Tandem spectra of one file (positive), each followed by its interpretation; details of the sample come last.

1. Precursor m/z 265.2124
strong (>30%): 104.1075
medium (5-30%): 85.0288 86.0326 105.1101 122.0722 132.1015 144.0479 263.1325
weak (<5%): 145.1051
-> Small ions: 104.1075 C5H14NO+. Often a marker: 104.1075 (choline); isomers are possible. Ranked ion formulas (unconfirmed): C12H29N2O4+, score 0.30. Eluted at 14 s.

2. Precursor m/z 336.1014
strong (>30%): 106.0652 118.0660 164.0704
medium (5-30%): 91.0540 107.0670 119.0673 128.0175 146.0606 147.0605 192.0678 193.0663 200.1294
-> Ion C15H18N3O4S+, likely [M+H]+ of C15H17N3O4S; structure open. Estimated probability 0.73. Eluted at 27 s.
Possible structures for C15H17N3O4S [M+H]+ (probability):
  Cc1csc(NC(=O)COC(=O)c2ccccc2NCCO)n1, p=0.13
  something else, p=0.87
Annotated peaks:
  91.0540 C7H7+
  106.0652 C7H8N+
  118.0660 C8H8N+
  128.0175 C5H6NOS+
  146.0606 C9H8NO+
  164.0704 C9H10NO2+
  192.0678 C13H8N2+•

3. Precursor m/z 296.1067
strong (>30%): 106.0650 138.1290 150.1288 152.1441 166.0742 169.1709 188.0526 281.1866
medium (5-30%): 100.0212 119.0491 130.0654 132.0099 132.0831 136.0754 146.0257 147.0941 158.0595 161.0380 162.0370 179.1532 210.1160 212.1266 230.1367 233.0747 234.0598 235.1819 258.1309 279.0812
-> Neutral losses: NH3 to 279.0812. Small ions: 152.1441 C10H18N+, 130.0654 C9H8N+, 106.0650 C7H8N+. Often a marker: 130.0654 (indole methylene); isomers are possible. Eluted at 28 s.

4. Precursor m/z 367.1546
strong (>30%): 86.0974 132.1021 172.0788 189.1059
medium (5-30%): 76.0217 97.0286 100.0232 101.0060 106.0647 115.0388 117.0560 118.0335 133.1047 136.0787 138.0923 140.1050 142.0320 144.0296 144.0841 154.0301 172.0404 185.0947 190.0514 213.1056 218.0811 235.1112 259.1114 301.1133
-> Small ions: 144.0296 C5H6NO4+, 132.1021 C6H14NO2+, 115.0388 C5H7O3+, 106.0647 C7H8N+, 97.0286 C5H5O2+. Eluted at 93 s.

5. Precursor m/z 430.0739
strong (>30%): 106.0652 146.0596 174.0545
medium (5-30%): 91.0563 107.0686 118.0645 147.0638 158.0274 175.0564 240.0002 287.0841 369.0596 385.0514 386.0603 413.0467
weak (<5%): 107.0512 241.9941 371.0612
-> Tentative composition C16H20N3O7S2+. Estimated probability 0.67. Eluted at 95 s.
Annotated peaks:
  106.0652 C7H8N+
  118.0645 C8H8N+
  146.0596 C9H8NO+
  158.0274 C6H8NO2S+
  174.0545 C10H8NO2+
  240.0002 C6H10NO5S2+
  241.9941 C9H8NO3S2+
  287.0841 C15H15N2O2S+
  385.0514 C15H17N2O6S2+ (loss of CH3NO)
  413.0467 C16H17N2O7S2+ (loss of NH3)

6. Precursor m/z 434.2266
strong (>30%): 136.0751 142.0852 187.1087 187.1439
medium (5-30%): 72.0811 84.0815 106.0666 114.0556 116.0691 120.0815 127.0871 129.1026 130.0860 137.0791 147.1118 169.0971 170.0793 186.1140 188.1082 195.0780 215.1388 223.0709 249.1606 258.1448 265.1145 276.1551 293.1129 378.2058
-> Small ions: 169.0971 C8H13N2O2+, 129.1026 C6H13N2O+, 127.0871 C6H11N2O+, 120.0815 C8H10N+, 114.0556 C5H8NO2+, 84.0815 C5H10N+, 72.0811 C4H10N+. Eluted at 172 s.

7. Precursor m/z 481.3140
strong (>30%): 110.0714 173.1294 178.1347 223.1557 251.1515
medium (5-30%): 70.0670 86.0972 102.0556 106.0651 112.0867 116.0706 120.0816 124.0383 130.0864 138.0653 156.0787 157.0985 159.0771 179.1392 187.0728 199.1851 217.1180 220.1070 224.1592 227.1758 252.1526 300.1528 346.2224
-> Small ions: 159.0771 C6H11N2O3+, 130.0864 C6H12NO2+, 120.0816 C8H10N+, 116.0706 C5H10NO2+, 112.0867 C5H10N3+, 110.0714 C5H8N3+, 106.0651 C7H8N+, 102.0556 C4H8NO2+, 86.0972 C5H12N+. Often a marker: 110.0714 (histidine immonium), 86.0972 (leucine or isoleucine immonium); isomers are possible. Ranked ion formulas (unconfirmed): C23H41N6O5+, score 0.08. Eluted at 177 s.

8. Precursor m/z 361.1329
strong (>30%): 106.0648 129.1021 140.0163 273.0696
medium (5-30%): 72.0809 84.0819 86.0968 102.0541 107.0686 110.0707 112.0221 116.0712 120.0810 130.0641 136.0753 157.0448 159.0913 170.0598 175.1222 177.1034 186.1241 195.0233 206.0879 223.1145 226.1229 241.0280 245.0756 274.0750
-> Ranked ion formulas (unconfirmed): C17H21N4O3S+, score 0.53. The first would be C17H20N4O3S as [M+H]+. If C17H21N4O3S+: assigned ions: 273.0696 C14H13N2O2S+, 245.0756 C13H13N2OS+, 226.1229 C15H16NO+, 223.1145 C13H19OS+, 186.1241 C8H16N3O2+, 177.1034 C10H13N2O+, 175.1222 C11H15N2+, 159.0913 C10H11N2+, 140.0163 C6H6NOS+, 136.0753 C8H10NO+, 129.1021 C6H13N2O+, 120.0810 C8H10N+, 116.0712 C5H10NO2+, 112.0221 C5H6NS+, 110.0707 C5H8N3+, 106.0648 C7H8N+, 86.0968 C5H12N+, 72.0809 C4H10N+. Eluted at 179 s.

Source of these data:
Species: Acinonyx jubatus
Acquired on: maXis
Preparation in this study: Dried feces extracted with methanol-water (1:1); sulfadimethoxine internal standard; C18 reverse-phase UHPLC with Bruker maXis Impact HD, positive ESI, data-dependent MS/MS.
Material: feces
Time: DAY 46
Health: healthy
Method: C18 positive ESI maXis
Title: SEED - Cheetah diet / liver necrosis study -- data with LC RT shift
